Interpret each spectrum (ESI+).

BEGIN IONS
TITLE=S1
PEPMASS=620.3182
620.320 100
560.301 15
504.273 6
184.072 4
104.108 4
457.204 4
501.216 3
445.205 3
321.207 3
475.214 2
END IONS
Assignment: Neutral losses: C2H4O2 to 560.301. Low-mass fragments fit 104.108 C5H14NO+. Commonly read as 104.108 (choline), though other structures fit. Retention time: 113 s.

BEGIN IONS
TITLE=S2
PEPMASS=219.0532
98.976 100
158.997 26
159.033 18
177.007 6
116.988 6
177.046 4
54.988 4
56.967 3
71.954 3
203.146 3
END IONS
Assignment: Reads as metal adduct ion. Estimated probability 0.60. Retention time: 117 s.

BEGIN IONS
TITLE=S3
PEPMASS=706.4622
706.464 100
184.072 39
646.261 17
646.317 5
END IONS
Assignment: Likely the lipid PS 30:1 (C36H68NO10P, [M+H]+). Estimated probability 0.82. Retention time: 121 s.
Peak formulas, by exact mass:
  184.072 C5H15NO4P+
  706.464 C36H69NO10P+ precursor

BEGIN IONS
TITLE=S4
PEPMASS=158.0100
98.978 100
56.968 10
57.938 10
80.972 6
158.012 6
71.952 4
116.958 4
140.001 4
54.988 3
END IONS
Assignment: Reads as inorganic or metal-containing ion. Estimated probability 0.80. Retention time: 122 s.

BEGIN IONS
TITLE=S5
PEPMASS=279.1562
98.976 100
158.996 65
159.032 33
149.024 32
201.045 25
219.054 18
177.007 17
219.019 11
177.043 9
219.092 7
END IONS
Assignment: Probably not a sample metabolite as such: calcium adduct ion, CaC10H27N2O4+. Estimated probability 0.73. Retention time: 122 s.

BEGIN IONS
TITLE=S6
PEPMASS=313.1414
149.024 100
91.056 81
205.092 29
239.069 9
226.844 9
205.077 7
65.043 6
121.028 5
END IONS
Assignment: Ion formula C19H21O4+; adduct and structure open. A better scan would help confirm this. Retention time: 122 s.

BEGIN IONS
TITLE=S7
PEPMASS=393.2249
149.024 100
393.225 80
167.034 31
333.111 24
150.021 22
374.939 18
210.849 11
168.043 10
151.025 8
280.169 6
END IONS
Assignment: C22H33O6+; most likely C22H32O6 as [M+H]+. No structure assigned. A better scan would help confirm this. Estimated probability 0.76. Retention time: 123 s.
Peak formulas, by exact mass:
  149.024 C8H5O3+
  167.034 C8H7O4+
  393.225 C22H33O6+ precursor
Ranked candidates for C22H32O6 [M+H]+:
  0.27 CCCCCCOC(=O)COC(=O)c1ccccc1C(=O)OCCCCCC
  0.73 other

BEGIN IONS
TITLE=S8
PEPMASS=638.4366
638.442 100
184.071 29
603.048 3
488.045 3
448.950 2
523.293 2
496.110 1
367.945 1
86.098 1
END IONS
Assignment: Ion formula probably C32H65NO9P+. A better scan would help confirm this. Retention time: 123 s.

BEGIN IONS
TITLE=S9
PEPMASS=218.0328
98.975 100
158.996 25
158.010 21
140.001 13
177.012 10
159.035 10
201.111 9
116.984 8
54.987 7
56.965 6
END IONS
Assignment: Probably not a sample metabolite as such: calcium adduct ion, CaC6H12NO5+. Estimated probability 0.62. Retention time: 127 s.

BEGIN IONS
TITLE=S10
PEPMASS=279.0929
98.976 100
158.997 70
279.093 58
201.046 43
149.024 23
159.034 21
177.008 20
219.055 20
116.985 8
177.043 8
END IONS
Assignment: Ion formula C18H16OP+; adduct and structure open. Some main peaks are unassigned, so the spectrum may be mixed. Retention time: 131 s.

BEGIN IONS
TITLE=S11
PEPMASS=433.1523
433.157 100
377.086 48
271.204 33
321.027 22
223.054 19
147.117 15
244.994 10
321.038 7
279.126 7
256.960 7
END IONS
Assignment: Low-mass fragments fit 147.117 C11H15+. Retention time: 132 s.

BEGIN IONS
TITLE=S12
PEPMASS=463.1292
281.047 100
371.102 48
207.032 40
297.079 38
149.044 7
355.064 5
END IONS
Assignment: Reads as siloxane background ion. Estimated probability 0.95. Retention time: 132 s.

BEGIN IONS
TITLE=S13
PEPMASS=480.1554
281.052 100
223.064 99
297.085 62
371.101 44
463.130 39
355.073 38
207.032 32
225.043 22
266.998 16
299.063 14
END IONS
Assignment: Neutral losses: NH3 to 463.130. Retention time: 132 s.

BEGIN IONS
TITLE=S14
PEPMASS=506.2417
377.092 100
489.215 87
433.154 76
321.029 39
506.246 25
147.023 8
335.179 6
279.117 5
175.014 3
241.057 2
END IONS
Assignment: C23H42NO7P2+; most likely C23H38O7P2 as [M+NH4]+. No structure assigned. Estimated probability 0.81. Retention time: 132 s.
Peak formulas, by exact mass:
  279.117 C15H20O3P+
  321.029 C11H15O7P2+
  335.179 C19H28O3P+
  377.092 C15H23O7P2+
  433.154 C19H31O7P2+
  489.215 C23H39O7P2+
  506.246 C23H42NO7P2+ precursor
Ranked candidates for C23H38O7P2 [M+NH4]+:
  0.18 CC(C)(C)c1cc(C(C)(C)C)c(OP2OCC3(CO2)COP(=O)(O)OC3)c(C(C)(C)C)c1 (in silico)
  0.82 other

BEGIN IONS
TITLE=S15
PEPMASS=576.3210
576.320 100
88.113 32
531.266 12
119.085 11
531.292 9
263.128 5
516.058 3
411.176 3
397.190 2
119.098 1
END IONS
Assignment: Neutral losses: C2H7N to 531.266. Low-mass fragments fit 88.113 C5H14N+. Retention time: 132 s.

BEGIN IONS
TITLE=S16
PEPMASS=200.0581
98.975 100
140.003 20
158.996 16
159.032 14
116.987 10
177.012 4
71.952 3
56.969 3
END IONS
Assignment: Probably not a sample metabolite as such: calcium adduct ion, CaC7H14NO3+. Estimated probability 0.58. Retention time: 134 s.

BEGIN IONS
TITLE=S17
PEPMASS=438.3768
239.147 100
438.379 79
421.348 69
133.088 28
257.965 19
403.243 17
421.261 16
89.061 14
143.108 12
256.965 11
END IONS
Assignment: Ion formula C23H52NO6+; adduct and structure open. A better scan would help confirm this. Retention time: 135 s.

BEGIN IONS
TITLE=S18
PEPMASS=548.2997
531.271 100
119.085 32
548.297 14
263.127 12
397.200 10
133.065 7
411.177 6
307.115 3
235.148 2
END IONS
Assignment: C33H42NO6+; most likely C33H38O6 as [M+NH4]+. No structure assigned. Estimated probability 0.90. Retention time: 136 s.
Peak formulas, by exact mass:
  119.085 C9H11+
  133.065 C9H9O+
  263.127 C15H19O4+
  397.200 C24H29O5+
  531.271 C33H39O6+
  548.297 C33H42NO6+ precursor

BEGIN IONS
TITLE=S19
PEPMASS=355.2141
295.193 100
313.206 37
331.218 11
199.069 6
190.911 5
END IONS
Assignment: Neutral losses: C2H2O to 313.206, C2H4O2 to 295.193. Tentative formulas, best first: C22H28FN2O+ 0.13. Retention time: 137 s.

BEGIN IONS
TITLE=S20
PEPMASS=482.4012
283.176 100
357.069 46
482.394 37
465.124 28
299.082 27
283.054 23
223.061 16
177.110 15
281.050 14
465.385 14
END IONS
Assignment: Ion formula C25H56NO7+; adduct and structure open. A better scan would help confirm this. Retention time: 138 s.

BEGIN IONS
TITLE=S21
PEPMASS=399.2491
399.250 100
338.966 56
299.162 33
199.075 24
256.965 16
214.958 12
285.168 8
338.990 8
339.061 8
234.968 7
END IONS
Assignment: Ion formula C18H40O7P+; adduct and structure open. Retention time: 140 s.

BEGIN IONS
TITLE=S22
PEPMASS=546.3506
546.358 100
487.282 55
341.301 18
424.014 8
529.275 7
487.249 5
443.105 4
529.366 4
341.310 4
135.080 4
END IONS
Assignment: Tentatively the lipid LPC 18:0 (C26H54NO7P, [M+Na]+). Estimated probability 0.58. Retention time: 141 s.
Peak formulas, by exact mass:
  135.080 C9H11O+
  487.282 C23H45NaO7P+
  546.358 C26H54NNaO7P+ precursor

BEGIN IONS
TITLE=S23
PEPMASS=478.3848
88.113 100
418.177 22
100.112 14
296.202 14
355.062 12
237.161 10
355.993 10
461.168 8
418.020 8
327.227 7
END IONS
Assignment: Ion formula probably C29H52NO4+. A better scan would help confirm this. Estimated probability 0.72. Retention time: 143 s.
Peak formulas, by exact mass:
  88.113 C5H14N+
  100.112 C6H14N+

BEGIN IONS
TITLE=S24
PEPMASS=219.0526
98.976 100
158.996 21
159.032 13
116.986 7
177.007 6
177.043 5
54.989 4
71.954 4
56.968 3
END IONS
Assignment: Reads as metal adduct ion. Estimated probability 0.60. Retention time: 156 s.

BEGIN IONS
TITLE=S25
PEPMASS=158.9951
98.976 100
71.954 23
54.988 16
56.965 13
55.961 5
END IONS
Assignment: Reads as inorganic or metal-containing ion. Estimated probability 0.80. Retention time: 158 s.

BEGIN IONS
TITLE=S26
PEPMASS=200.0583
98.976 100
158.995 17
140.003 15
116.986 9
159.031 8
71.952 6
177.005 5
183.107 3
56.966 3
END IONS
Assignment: Probably not a sample metabolite as such: calcium adduct ion, CaC7H14NO3+. Estimated probability 0.58. Retention time: 158 s.

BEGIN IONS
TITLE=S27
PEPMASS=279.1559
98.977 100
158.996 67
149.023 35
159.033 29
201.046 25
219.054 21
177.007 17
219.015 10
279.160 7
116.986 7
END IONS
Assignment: Probably not a sample metabolite as such: calcium adduct ion, CaC10H27N2O4+. Estimated probability 0.73. Retention time: 158 s.

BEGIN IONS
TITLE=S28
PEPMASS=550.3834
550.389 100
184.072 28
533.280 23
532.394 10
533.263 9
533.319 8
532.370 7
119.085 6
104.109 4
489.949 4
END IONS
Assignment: Ion formula C28H57NO7P+; adduct and structure open. A better scan would help confirm this. Retention time: 159 s.

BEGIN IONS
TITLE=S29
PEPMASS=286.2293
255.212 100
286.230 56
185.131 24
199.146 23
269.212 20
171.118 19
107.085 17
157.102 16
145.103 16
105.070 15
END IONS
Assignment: Low-mass fragments fit 171.118 C13H15+, 157.102 C12H13+, 107.085 C8H11+, 105.070 C8H9+. Retention time: 161 s.

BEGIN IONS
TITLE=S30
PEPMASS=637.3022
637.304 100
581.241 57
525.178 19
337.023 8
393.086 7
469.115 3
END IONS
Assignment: Ion formula probably C33H51O8P2+. This ion alone may not settle the call. Estimated probability 0.60. Retention time: 162 s.
Peak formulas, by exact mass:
  337.023 C11H15O8P2+
  393.086 C15H23O8P2+
  469.115 C21H27O8P2+
  525.178 C25H35O8P2+
  581.241 C29H43O8P2+
  637.304 C33H51O8P2+ precursor

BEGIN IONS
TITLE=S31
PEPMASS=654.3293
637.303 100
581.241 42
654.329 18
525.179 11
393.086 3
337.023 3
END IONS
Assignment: Ion formula probably C33H54NO8P2+. Estimated probability 0.51. Retention time: 162 s.
Peak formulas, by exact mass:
  525.179 C25H35O8P2+
  581.241 C29H43O8P2+
  637.303 C33H51O8P2+
  654.329 C33H54NO8P2+ precursor
Ranked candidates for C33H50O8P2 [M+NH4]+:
  0.38 CC(C)(C)c1ccc(OP2(=O)OCC3(CO2)COP(=O)(Oc2ccc(C(C)(C)C)cc2C(C)(C)C)OC3)c(C(C)(C)C)c1
  0.62 other

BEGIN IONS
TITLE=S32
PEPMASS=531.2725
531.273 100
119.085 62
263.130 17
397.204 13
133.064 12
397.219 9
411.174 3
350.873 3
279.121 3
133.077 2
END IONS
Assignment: Ion formula probably C33H39O6+. This ion alone may not settle the call. Estimated probability 0.76. Retention time: 164 s.
Peak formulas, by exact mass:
  119.085 C9H11+
  133.064 C9H9O+
  263.130 C15H19O4+
  279.121 C15H19O5+
  397.204 C24H29O5+
  397.219 C28H29O2+
  531.273 C33H39O6+ precursor

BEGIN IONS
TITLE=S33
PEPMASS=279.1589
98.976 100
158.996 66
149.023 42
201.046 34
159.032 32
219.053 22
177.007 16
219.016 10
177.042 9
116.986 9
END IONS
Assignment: Probably not a sample metabolite as such: calcium adduct ion, CaC10H27N2O4+. Estimated probability 0.73. Retention time: 171 s.

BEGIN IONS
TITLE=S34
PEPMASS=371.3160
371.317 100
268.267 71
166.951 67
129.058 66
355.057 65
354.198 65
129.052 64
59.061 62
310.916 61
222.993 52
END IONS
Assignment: Reads as siloxane background ion. A better scan would help confirm this. Estimated probability 0.87. Retention time: 172 s.

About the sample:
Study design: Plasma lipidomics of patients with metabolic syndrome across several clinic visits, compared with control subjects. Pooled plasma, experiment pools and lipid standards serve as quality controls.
Sample metadata: run type: pooled QC
Dataset: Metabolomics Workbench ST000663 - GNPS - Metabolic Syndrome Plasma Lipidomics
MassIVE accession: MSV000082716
